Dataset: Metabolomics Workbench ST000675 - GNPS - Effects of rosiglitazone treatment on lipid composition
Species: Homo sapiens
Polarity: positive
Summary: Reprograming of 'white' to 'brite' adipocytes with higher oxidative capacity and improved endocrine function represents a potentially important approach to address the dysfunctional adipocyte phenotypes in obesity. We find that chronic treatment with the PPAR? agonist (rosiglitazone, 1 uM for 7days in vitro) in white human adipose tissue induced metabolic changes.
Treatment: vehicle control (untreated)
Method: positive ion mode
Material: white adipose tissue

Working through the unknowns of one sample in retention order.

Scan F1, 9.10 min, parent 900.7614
• 587.5002		20 C38H67O4+
• 589.5132		5
• 599.5014		11 C39H67O4+
• 601.4897		19
• 602.5209		3
• 603.4949		40 C38H67O5+
• 605.5163		6 C38H69O5+
• 613.4772		4
• 615.4936		17
• 627.4663		3
• 865.7200		3
• 882.7575		7 C56H100NO6+
• 883.7215		30
• 900.7596		100 precursor
ID: Tentative composition C56H102NO7+.

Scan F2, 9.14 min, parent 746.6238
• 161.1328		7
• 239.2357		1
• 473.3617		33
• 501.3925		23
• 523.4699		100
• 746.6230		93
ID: Ranked ion formulas (unconfirmed): C46H84NO6+ 0.63. Assuming C46H84NO6+: assigned ions: 523.4699 C33H63O4+, 501.3925 C32H53O4+, 473.3617 C30H49O4+, 161.1328 C12H17+.

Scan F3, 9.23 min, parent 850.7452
• 537.4858		28 C34H65O4+
• 549.4847		19 C35H65O4+
• 550.4885		11
• 551.4647		26 C34H63O5+
• 563.4900		19 C32H67O7+
• 575.5026		6 C37H67O4+
• 576.5013		14 C36H66NO4+
• 577.4825		72 C36H65O5+
• 578.5181		11 C36H68NO4+
• 579.4973		10 C36H67O5+
• 591.4944		33
• 605.5109		13 C38H69O5+
• 833.7167		21
• 850.7444		100 precursor
ID: Tentative composition C52H100NO7+.

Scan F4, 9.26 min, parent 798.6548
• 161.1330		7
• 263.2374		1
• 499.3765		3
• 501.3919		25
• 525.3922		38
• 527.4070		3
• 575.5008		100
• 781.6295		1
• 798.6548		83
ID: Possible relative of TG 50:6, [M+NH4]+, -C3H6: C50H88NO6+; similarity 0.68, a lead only. By mass alone: 161.1330 C12H17+.

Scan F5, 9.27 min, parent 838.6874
• 517.4240		9 C33H57O4+
• 519.4386		9 C33H59O4+
• 523.4698		42 C33H63O4+
• 541.4232		6 C35H57O4+
• 543.4389		6 C35H59O4+
• 545.4523		4
• 551.5012		15 C35H67O4+
• 564.4684		3
• 565.4802		100 C35H65O5+
• 577.5182		4
• 593.5115		34 C37H69O5+
• 595.4674		3
• 597.4847		4
• 821.6932		15 C53H91NO5+•
ID: Tentative composition C53H92NO6+.

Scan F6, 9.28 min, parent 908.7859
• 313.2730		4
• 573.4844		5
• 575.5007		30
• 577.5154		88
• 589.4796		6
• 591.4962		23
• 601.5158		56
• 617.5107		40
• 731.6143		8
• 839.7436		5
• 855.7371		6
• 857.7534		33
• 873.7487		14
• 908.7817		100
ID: Unknown.

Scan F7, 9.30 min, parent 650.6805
• 268.3002		1
• 282.3167		22 C19H40N+
• 296.3281		1
• 300.3260		4 C19H42NO+
• 368.3900		9 C24H50NO+
• 632.6649		29
• 650.6792		100 precursor
ID: C43H88NO2+; most likely C43H87NO2 as [M+H]+. No structure assigned. Likely class: Sphingolipids.
Chance of each structure for C43H87NO2 [M+H]+: CCCCCCCCCCCCCCCCCCCCCCCC(=O)NC(CC)C(O)CCCCCCCCCCCCCCC (in silico) (8%); CCCCCCCCCCCCCCCCCCCCCCCC(=O)NC(C)C(O)CCCCCCCCCCCCCCCC (in silico) (7%); something else (85%)

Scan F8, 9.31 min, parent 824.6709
• 161.1332		5 C12H17+
• 263.2366		1
• 339.2855		1
• 501.3916		1
• 525.3926		29 C34H53O4+
• 527.4070		26 C34H55O4+
• 551.4774		2
• 601.5162		84 C39H69O4+
• 603.5344		1
• 807.6439		3
• 824.6721		100 precursor
ID: Tentative composition C52H90NO6+.

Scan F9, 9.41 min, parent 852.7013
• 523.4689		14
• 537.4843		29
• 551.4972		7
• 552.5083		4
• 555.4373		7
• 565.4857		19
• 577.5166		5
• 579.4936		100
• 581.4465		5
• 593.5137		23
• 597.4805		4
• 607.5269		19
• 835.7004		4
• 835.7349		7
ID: Tentative composition C54H94NO6+.

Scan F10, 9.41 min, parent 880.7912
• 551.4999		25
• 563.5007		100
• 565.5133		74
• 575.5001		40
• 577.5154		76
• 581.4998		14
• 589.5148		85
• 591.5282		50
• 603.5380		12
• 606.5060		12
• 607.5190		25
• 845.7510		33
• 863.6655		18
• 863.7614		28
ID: Tentative composition C54H106NO7+.

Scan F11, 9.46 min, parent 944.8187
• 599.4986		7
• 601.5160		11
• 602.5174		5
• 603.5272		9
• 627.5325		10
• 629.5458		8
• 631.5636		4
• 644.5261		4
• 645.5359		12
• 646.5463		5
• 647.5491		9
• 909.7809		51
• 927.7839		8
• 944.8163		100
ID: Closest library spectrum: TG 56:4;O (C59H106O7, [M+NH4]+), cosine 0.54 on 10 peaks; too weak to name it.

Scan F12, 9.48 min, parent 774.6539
• 161.1328		4 C12H17+
• 239.2372		1
• 473.3517		2
• 473.3741		1
• 501.3907		33 C30H54NaO4+
• 520.5095		1
• 529.4191		2
• 546.4633		1
• 551.4978		73 C33H68NaO4+
• 574.4823		2
• 576.5086		1
• 602.5101		2
• 756.6456		1
• 774.6572		100 precursor
ID: Tentative composition C46H89NNaO6+. This ion alone may not settle the call.

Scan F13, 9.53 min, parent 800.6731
• 161.1324		5 C12H17+
• 265.2537		1
• 501.3922		20 C32H53O4+
• 527.4073		32 C34H55O4+
• 577.5158		87 C37H69O4+
• 800.6710		100 precursor
ID: Tentative composition C50H90NO6+.

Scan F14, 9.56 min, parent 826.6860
• 161.1326		5 C12H17+
• 265.2524		1
• 525.3912		8 C32H54NaO4+
• 527.4074		35 C32H56NaO4+
• 529.4244		6
• 603.5327		78
• 809.6635		2
• 826.6876		100 precursor
ID: Tentative composition C50H93NNaO6+. This ion alone may not settle the call.

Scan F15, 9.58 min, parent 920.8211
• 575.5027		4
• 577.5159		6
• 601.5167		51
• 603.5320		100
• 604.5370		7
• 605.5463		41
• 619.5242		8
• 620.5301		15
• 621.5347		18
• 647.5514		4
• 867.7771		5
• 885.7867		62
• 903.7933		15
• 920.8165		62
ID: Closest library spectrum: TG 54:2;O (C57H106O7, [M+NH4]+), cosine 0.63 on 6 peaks; too weak to name it. Neutral losses: H2O + NH3 to 885.7867.

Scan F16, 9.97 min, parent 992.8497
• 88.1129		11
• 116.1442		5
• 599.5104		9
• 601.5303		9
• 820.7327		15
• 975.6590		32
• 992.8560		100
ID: By mass alone: 116.1442 C7H18N+, 88.1129 C5H14N+.

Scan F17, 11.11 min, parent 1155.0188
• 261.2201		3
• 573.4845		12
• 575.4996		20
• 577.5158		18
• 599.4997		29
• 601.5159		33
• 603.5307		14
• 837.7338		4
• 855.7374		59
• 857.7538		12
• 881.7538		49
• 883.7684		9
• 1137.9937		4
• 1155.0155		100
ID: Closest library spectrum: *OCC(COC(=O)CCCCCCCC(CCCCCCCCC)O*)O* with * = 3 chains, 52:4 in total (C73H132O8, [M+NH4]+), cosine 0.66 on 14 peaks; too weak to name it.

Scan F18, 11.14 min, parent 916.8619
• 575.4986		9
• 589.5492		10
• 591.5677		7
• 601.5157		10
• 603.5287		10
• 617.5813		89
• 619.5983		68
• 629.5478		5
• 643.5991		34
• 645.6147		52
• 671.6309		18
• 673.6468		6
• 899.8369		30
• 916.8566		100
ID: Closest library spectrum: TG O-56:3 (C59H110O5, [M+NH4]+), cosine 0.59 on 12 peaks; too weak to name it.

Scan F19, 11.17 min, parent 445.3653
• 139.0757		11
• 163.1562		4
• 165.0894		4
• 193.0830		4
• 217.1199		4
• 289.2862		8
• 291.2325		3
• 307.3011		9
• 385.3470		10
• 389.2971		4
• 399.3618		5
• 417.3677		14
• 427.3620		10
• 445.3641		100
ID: Neutral losses: CH2O2 to 399.3618, C2H4O2 to 385.3470. By mass alone: 163.1562 C6H19N4O+.

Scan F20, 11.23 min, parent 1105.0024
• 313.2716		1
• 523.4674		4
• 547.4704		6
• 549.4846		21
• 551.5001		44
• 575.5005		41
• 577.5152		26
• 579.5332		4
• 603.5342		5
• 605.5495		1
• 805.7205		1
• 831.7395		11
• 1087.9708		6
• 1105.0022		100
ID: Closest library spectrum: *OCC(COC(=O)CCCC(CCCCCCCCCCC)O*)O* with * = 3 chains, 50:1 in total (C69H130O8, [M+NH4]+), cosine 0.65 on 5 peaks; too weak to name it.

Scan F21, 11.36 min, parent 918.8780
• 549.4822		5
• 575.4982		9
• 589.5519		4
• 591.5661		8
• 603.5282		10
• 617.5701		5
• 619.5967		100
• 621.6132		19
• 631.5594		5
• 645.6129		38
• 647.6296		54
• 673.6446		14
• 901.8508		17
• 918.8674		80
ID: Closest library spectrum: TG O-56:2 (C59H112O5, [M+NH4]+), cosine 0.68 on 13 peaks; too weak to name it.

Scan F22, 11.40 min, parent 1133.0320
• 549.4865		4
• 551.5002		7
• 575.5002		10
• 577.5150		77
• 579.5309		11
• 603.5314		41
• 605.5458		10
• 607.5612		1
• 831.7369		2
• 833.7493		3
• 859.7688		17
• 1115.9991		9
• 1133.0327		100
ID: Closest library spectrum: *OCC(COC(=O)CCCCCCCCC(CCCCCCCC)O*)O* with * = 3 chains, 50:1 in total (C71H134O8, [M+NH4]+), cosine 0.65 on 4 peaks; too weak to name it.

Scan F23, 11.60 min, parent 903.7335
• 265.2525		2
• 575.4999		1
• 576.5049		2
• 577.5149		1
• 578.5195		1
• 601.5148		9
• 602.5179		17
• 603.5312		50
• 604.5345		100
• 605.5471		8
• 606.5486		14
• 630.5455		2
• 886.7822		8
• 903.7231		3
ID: The ion is C57H100NaO6+. This ion alone may not settle the call.

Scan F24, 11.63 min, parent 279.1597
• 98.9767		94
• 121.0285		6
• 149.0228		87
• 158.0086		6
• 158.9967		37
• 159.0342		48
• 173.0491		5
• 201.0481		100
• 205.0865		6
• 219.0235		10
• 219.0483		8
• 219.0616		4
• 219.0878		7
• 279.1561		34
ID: Probably not a sample metabolite as such: calcium adduct ion, CaC10H27N2O4+.

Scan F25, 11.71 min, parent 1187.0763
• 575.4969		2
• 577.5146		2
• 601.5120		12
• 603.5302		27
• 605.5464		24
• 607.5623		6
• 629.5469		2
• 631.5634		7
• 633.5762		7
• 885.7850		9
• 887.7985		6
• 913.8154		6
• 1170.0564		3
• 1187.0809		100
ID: Tentative composition C75H144NO8+.

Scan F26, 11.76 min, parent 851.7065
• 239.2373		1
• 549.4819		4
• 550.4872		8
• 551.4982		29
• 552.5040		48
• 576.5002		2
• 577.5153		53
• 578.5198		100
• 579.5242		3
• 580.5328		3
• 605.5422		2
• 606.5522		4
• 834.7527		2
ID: Tentative composition C55H95O6+. This ion alone may not settle the call.

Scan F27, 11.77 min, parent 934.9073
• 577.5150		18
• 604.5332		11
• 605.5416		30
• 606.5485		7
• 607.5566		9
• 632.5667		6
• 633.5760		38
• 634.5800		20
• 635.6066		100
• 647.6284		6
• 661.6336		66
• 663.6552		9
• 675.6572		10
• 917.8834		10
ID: Neutral losses: NH3 to 917.8834.

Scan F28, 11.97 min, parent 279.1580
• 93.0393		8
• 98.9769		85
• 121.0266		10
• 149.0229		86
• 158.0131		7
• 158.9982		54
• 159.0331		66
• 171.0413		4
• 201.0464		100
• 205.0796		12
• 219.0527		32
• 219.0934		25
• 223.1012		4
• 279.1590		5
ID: Probably not a sample metabolite as such: calcium adduct ion, CaC10H27N2O4+.

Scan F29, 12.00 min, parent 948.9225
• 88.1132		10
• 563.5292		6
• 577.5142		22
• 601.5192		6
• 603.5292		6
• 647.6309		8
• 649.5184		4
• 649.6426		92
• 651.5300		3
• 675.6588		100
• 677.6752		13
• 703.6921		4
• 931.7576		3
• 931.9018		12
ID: Neutral losses: NH3 to 931.9018. By mass alone: 88.1132 C5H14N+.
